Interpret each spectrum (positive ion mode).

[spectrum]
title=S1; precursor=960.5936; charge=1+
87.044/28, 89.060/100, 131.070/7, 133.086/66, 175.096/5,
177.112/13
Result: [M+NH4]+ of C42H86O22, probably OCCOCCOCCOCCOCCOCCOCCOCCOCCOCCOCCOCCOCCOCCOCCOCCOCCOCCOCCOCCOCCO. Estimated probability 0.77. tR 6.6 min.
Peaks:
87.044: C4H7O2+
89.060: C4H9O2+
131.070: C6H11O3+
133.086: C6H13O3+
175.096: C8H15O4+
177.112: C8H17O4+
Structure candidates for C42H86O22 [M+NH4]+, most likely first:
OCCOCCOCCOCCOCCOCCOCCOCCOCCOCCOCCOCCOCCOCCOCCOCCOCCOCCOCCOCCOCCO (77%)
none of these (23%)

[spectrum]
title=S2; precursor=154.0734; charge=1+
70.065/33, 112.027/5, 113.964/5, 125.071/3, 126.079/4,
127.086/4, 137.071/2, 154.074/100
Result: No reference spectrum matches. No formula scored well. Precursor loses CO to 126.079, C3H6 to 112.027. Fragments with one fitting formula: 137.071 C7H9N2O+. tR 6.7 min.

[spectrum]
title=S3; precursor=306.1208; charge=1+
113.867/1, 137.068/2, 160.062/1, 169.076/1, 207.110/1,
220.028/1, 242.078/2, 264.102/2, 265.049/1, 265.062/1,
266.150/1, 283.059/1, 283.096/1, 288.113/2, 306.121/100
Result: Ion formula C16H17N3NaO2+; adduct and structure open. This ion alone may not settle the call. tR 6.5 min.

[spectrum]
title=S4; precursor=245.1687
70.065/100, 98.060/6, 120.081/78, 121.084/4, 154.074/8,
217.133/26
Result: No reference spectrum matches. No formula scored well. Fragments with one fitting formula: 70.065 C4H8N+. tR 6.8 min.

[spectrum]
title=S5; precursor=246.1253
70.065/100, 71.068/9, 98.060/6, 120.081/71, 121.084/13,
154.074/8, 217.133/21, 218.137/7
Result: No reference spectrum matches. No formula scored well. Fragments with one fitting formula: 120.081 C8H10N+, 70.065 C4H8N+. tR 6.7 min.

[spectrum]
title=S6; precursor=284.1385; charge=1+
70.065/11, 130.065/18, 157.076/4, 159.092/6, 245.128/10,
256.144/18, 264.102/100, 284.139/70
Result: Best ion formula, uncertain: C16H18N3O2+. This ion alone may not settle the call. tR 6.8 min.

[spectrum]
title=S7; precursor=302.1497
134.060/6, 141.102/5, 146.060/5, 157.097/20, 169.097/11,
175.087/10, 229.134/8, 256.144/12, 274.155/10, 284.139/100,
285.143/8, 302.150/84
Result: [M+H]+ of C16H19N3O3; a weak lead is CC(C)C1NC(=O)C2CC3(O)c4ccccc4NC3N2C1=O or something close to it. Estimated probability 0.51. tR 6.7 min.
Peaks:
134.060: C8H8NO+
141.102: C7H13N2O+
146.060: C9H8NO+
157.097: C7H13N2O2+
169.097: C8H13N2O2+
175.087: C10H11N2O+
229.134: C14H17N2O+
256.144: C15H18N3O+
274.155: C15H20N3O2+
284.139: C16H18N3O2+
302.150: C16H20N3O3+ (precursor)
Structure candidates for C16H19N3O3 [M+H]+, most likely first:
CC(C)C1NC(=O)C2CC3(O)c4ccccc4NC3N2C1=O (46%)
none of these (54%)

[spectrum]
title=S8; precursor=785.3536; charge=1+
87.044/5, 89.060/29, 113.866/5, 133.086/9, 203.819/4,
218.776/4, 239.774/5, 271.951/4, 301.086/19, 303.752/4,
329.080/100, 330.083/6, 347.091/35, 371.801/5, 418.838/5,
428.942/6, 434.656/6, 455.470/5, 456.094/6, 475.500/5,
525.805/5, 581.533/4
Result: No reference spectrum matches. No formula scored well. Fragments with one fitting formula: 133.086 C6H13O3+, 89.060 C4H9O2+, 87.044 C4H7O2+. tR 6.8 min.

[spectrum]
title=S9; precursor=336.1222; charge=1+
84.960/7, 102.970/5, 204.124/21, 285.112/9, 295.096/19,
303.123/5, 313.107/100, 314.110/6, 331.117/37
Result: Probably not a sample metabolite as such: calcium adduct ion, CaC14H22N3O4+. Estimated probability 0.66. tR 6.4 min.

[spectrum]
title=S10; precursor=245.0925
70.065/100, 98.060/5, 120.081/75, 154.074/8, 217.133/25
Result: Best ion formula, uncertain: C13H13N2O3+. Estimated probability 0.73. tR 6.7 min.
Peaks:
70.065: C4H8N+
98.060: C5H8NO+
120.081: C8H10N+

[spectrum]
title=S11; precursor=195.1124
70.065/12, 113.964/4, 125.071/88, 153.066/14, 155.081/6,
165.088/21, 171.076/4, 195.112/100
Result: Ion C10H15N2O2+, likely [M+H]+ of C10H14N2O2; structure open. Estimated probability 0.72. tR 6.5 min.
Peaks:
70.065: C4H8N+
125.071: C6H9N2O+
153.066: C7H9N2O2+
155.081: C7H11N2O2+
195.112: C10H15N2O2+ (precursor)
Structure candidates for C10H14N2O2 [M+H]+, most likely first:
O=C1C2CCCN2C(=O)C2CCCN12 (36%)
C=CCC1NC(=O)C2CCCN2C1=O (15%)
3,6-bis(prop-2-enyl)piperazine-2,5-dione, C=CCC1NC(=O)C(CC=C)NC1=O (6%)
none of these (43%)

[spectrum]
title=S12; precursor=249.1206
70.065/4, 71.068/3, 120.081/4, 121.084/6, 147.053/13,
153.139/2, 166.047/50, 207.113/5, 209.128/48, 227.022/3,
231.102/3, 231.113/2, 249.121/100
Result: Ion C11H18N2NaO3+, likely [M+Na]+ of C11H18N2O3; structure open. Estimated probability 0.86. tR 6.8 min.
Peaks:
70.065: C4H8N+
120.081: C8H10N+
147.053: C6H8N2NaO+
153.139: C9H17N2+
166.047: C6H9NNaO3+
207.113: C11H15N2O2+
209.128: C11H17N2O2+
249.121: C11H18N2NaO3+ (precursor)

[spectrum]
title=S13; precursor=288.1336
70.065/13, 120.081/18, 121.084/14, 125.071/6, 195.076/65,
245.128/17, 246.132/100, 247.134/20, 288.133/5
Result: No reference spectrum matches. No formula scored well. Precursor loses HNCO to 245.128. Fragments with one fitting formula: 120.081 C8H10N+, 70.065 C4H8N+. tR 6.8 min.

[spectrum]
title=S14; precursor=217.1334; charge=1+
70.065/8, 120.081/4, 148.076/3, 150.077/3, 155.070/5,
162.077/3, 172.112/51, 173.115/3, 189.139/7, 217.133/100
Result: Ion C13H17N2O+, likely [M+H]+ of C13H16N2O; structure open. Estimated probability 0.71. tR 6.6 min.
Peaks:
70.065: C4H8N+
120.081: C8H10N+
148.076: C9H10NO+
172.112: C12H14N+
189.139: C12H17N2+
217.133: C13H17N2O+ (precursor)
Structure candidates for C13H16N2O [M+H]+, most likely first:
O=C1NC2CCCN2C1Cc1ccccc1 (in silico) (8%)
O=C1NC(c2ccccc2)CN2CCCC12 (in silico) (4%)
none of these (88%)

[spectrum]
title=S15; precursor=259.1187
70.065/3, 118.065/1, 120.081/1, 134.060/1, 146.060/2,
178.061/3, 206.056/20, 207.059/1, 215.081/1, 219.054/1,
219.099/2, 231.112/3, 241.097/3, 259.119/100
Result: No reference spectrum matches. No formula scored well. Fragments with one fitting formula: 118.065 C8H8N+, 70.065 C4H8N+. tR 6.8 min.

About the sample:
Organism: Micromonospora chokoriensis
Mass spectrometer: Q Exactive
Preparation in this study: Bligh and Dyer liquid-liquid extraction of agar-grown cultures; dried lower layer reconstituted in methanol; LC-MS/MS on Q Exactive.
Study design: Micromonospora chokoriensis strains were grown on A1 agar and extracted to look for desferrioxamine and ferrioxamine siderophores.
Extract: Bligh and Dyer extraction, lower layer, methanol reconstituted
Method: Q Exactive
Medium: A1 agar
Dataset: Micromonospora DesFerrioxamines
